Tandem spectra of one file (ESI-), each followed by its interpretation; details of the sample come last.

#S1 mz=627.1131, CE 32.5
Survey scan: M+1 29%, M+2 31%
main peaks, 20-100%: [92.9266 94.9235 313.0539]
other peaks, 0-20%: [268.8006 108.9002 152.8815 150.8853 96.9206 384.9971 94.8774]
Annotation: Likely inorganic or metal-containing ion. (p = 0.65). RT = 0.2 min

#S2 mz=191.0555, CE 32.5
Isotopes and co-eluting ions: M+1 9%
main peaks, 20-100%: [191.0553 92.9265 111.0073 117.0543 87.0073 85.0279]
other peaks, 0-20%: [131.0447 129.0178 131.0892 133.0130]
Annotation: Ion formula C7H11O6-; adduct and structure open. This scan alone may not settle the call. RT = 0.2 min

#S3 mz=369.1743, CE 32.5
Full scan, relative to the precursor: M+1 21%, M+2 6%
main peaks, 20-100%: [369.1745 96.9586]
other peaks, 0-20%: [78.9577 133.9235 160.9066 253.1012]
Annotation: Best ion formula, uncertain: C19H29O5S-. RT = 0.4 min

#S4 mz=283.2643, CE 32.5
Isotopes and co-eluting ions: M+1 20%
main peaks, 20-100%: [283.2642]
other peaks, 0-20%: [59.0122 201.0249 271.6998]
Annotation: Likely formula C18H36O2 ([M-H]-, ion C18H35O2-). RT = 1.3 min

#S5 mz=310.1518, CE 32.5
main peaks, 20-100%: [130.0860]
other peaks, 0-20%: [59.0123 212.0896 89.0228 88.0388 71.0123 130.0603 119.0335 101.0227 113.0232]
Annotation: No confident formula. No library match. The spectrum may be mixed. RT = 0.3 min

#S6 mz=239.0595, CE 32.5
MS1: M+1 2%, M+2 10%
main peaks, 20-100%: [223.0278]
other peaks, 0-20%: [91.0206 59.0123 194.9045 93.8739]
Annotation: Ranked ion formulas (unconfirmed): C8H15O6S- 0.35. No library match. RT = 1.0 min

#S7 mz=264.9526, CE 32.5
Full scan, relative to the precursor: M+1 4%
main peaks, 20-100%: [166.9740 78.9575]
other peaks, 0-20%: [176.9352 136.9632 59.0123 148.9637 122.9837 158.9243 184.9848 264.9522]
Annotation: Likely 2,3-Bisphosphoglyceric acid, O=C(O)C(COP(=O)(O)O)OP(=O)(O)O (C3H8O10P2, [M-H]-). Class: Organooxygen compounds. (p = 0.81). RT = 0.3 min.
Structure candidates for C3H8O10P2 [M-H]-, most likely first: 2,3-Bisphosphoglyceric acid, O=C(O)C(COP(=O)(O)O)OP(=O)(O)O 0.81; O=C(O)C(CO)OP(=O)(O)OP(=O)(O)O 0.03; not listed 0.16
Annotated peaks: 136.9632 C2H2O5P-; 158.9243 HO6P2-; 166.9740 C3H4O6P- (H3PO4 lost); 176.9352 H3O7P2- (C3H4O3 lost); 264.9522 precursor

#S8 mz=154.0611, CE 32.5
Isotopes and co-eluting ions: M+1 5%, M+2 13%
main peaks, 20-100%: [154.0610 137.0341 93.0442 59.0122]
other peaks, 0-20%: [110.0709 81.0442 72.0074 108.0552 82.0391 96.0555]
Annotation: Neutral losses: NH3 to 137.0341, CO2 to 110.0709, CH2O2 to 108.0552. No confident formula. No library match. RT = 0.3 min

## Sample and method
Species: Homo sapiens
Instrument: Thermo Q Exactive Orbitrap
Sample metadata: method: reversed-phase C18, negative mode; clinical group: maple syrup urine disease; extract: methanol; material: whole blood; disease state: MSUD; chromatography: Reversed phase; Phenomenex Kinetex C18 (30 x 2.1mm,1.7um)
Title: Untargeted lipidomics characterization of blood samples from patients with maple syrup urine disease (MSUD) in comparison to healthy controls
